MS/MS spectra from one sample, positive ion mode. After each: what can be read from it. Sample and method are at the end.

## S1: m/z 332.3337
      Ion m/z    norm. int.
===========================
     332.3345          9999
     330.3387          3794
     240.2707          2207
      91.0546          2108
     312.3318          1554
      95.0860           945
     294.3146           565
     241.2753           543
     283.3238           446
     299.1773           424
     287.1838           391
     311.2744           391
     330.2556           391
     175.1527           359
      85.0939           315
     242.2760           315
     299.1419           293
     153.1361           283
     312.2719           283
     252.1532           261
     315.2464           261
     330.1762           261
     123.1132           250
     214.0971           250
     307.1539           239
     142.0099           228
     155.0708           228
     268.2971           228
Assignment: Tentative composition C23H42N+. Elutes at 8.2 min.

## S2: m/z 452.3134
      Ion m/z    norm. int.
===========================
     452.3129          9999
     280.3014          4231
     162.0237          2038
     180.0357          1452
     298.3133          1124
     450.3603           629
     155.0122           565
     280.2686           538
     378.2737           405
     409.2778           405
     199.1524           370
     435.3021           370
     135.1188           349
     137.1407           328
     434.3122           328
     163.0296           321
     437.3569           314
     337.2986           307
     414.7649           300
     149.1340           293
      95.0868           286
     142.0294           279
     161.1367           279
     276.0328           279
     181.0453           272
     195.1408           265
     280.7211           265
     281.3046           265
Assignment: Likely formula C22H46NO6P ([M+H]+, ion C22H47NO6P+). Elutes at 8.2 min.
Annotated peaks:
95.0868 C7H11+
149.1340 C11H17+
280.3014 C19H38N+
298.3133 C19H40NO+
378.2737 C19H41NO4P+ (loss of C3H6O2)
452.3129 C22H47NO6P+ (precursor)

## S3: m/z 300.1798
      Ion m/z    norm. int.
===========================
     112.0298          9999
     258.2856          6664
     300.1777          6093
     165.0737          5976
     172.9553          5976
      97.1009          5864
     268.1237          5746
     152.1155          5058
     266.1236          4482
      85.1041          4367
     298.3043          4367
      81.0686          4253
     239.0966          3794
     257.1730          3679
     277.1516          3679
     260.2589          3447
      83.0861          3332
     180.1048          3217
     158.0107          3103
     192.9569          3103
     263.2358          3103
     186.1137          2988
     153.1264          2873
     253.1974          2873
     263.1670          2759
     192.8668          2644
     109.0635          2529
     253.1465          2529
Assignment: Neutral losses: HNCO to 257.1730, C8H13NO5 to 97.1009. By mass alone: 97.1009 C7H13+, 83.0861 C6H11+. Elutes at 8.2 min.

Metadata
Organism: Mus musculus
MS platform: maXis
Preparation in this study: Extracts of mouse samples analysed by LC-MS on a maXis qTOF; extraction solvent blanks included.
Genotype: Cd8a knockout
Model: MUP-uPA
Dataset: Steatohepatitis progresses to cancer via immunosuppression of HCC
Keywords: HCC, NAFLD, NASH
Accession: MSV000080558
